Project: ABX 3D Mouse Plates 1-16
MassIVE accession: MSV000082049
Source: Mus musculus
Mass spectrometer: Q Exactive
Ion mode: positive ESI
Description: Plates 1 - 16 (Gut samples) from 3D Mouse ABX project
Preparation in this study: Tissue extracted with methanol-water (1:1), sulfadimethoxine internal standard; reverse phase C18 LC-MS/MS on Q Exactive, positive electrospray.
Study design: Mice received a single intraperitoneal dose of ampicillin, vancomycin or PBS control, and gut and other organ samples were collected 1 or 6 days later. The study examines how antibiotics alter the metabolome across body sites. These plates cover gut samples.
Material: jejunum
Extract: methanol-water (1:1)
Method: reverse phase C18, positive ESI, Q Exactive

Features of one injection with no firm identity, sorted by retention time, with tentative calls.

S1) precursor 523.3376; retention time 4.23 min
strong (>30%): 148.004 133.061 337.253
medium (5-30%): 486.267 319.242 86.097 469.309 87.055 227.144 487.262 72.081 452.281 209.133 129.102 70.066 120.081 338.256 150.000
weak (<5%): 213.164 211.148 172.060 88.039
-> Likely Asn-CA, CC(CCC(=O)NC(CC(N)=O)C(=O)O)C1CCC2C3C(O)CC4CC(O)CCC4(C)C3CC(O)C12C or a close isomer (C28H46N2O7, [M+H]+). Likely class: Steroids and steroid derivatives.
Structure candidates for C28H46N2O7 [M+H]+, most likely first: Asn-CA, CC(CCC(=O)NC(CC(N)=O)C(=O)O)C1CCC2C3C(O)CC4CC(O)CCC4(C)C3CC(O)C12C: 0.24 | none of these: 0.76
Peak assignments: 70.066: C4H8N+ | 72.081: C4H10N+ | 86.097: C5H12N+ | 87.055: C3H7N2O+ | 120.081: C8H10N+ | 133.061: C4H9N2O3+ | 209.133: C16H17+ | 213.164: C16H21+ | 227.144: C16H19O+ | 452.281: C28H38NO4+ (loss of H9NO3)

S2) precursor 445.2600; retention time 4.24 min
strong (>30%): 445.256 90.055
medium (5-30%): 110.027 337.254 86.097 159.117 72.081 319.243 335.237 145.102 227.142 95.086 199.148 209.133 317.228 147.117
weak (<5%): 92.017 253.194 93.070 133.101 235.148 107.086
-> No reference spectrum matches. Formula: undetermined. Small ions: 159.117 C12H15+, 147.117 C11H15+, 145.102 C11H13+, 133.101 C10H13+, 107.086 C8H11+, 95.086 C7H11+, 93.070 C7H9+, 90.055 C3H8NO2+, 86.097 C5H12N+, 72.081 C4H10N+.

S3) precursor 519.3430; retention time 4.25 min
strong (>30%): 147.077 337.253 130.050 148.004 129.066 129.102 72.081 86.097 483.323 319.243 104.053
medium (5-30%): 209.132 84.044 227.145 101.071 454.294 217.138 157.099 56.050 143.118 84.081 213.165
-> [M+H-H2O]+ of C29H48N2O7; a weak lead is Gln-CA, CC(CCC(=O)NC(CCC(N)=O)C(=O)O)C1CCC2C3C(O)CC4CC(O)CCC4(C)C3CC(O)C12C or something close to it.
Peak assignments: 56.050: C3H6N+ | 72.081: C4H10N+ | 84.044: C4H6NO+ | 84.081: C5H10N+ | 86.097: C5H12N+ | 101.071: C4H9N2O+ | 129.066: C5H9N2O2+ | 130.050: C5H8NO3+ | 143.118: C7H15N2O+ | 147.077: C5H11N2O3+ | 209.132: C16H17+ | 213.165: C16H21+ | 337.253: C24H33O+ (loss of C5H14N2O5) | 483.323: C29H43N2O4+ (loss of 2 H2O)

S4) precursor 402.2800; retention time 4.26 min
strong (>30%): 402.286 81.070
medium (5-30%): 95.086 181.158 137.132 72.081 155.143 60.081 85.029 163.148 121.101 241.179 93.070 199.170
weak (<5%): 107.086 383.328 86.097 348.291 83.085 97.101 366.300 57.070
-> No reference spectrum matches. Tentative formulas, best first: C28H36NO+ (score 0.41, explains 78%). Small ions: 163.148 C12H19+, 155.143 C10H19O+, 137.132 C10H17+, 121.101 C9H13+, 107.086 C8H11+, 97.101 C7H13+, 95.086 C7H11+, 93.070 C7H9+, 86.097 C5H12N+, 85.029 C4H5O2+, 83.085 C6H11+, 81.070 C6H9+, 72.081 C4H10N+, 60.081 C3H10N+, 57.070 C4H9+.

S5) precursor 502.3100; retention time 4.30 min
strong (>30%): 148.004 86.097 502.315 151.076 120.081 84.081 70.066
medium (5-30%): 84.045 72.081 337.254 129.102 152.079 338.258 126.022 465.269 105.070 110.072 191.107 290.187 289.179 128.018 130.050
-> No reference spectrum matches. Formula: undetermined. Small ions: 151.076 C9H11O2+, 130.050 C5H8NO3+, 120.081 C8H10N+, 105.070 C8H9+, 86.097 C5H12N+, 84.081 C5H10N+, 84.045 C4H6NO+, 72.081 C4H10N+, 70.066 C4H8N+.

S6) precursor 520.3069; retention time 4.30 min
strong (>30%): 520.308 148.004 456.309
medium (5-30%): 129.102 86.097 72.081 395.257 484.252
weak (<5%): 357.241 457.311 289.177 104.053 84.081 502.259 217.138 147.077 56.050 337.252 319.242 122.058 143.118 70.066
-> Ion C27H47NNaO5S+, likely [M+Na]+ of C27H47NO5S; structure open.
Structure candidates for C27H47NO5S [M+Na]+, most likely first: CC1CCC2(C)C(C1)CC(O)C1C2CCC2(C)C(C(C)CCC(=O)NCCS(=O)(=O)O)CCC12: 0.08 | CC(CCC(=O)NCCS(=O)(=O)O)C1CCC2C1(C)CCC1C3(C)CCCCC3CC(O)C12C: 0.07 | COC1CCC2(C)C(CCC3C2CCC2(C)C(C(C)CCC(=O)NCCS(=O)(=O)O)CCC32)C1 (in silico): 0.07 | CC(CCCC(=O)NCCS(=O)(=O)O)C1CCC2C3CCC4CC(O)CCC4(C)C3CCC12C (in silico): 0.04 | CC(CC(C)C1CCC2C3CCC4CC(O)CCC4(C)C3CCC12C)C(=O)NCCS(=O)(=O)O: 0.04 | none of these: 0.70
Peak assignments: 56.050: C3H6N+ | 72.081: C4H10N+ | 84.081: C5H10N+ | 86.097: C5H12N+ | 104.053: C4H10NS+ | 289.177: C16H26NaO3+ | 337.252: C24H33O+ (loss of C3H14NNaO4S) | 357.241: C21H34NaO3+ (loss of C6H13NO2S) | 456.309: C26H43NNaO4+ (loss of CH4OS) | 520.308: C27H47NNaO5S+ (precursor)

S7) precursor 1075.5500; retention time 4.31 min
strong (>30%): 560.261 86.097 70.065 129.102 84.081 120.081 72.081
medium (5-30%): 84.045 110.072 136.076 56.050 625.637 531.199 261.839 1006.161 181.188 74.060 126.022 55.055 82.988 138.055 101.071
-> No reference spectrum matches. Formula: undetermined. Small ions: 136.076 C8H10NO+, 120.081 C8H10N+, 110.072 C5H8N3+, 101.071 C4H9N2O+, 86.097 C5H12N+, 84.081 C5H10N+, 84.045 C4H6NO+, 74.060 C3H8NO+, 72.081 C4H10N+, 70.065 C4H8N+, 56.050 C3H6N+, 55.055 C4H7+.

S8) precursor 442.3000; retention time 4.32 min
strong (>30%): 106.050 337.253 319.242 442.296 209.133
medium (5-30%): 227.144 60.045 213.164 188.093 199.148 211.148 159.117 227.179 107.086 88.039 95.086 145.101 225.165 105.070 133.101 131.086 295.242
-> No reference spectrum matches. Formula: undetermined. Small ions: 159.117 C12H15+, 145.101 C11H13+, 133.101 C10H13+, 131.086 C10H11+, 107.086 C8H11+, 106.050 C3H8NO3+, 105.070 C8H9+, 95.086 C7H11+, 88.039 C3H6NO2+, 60.045 C2H6NO+.
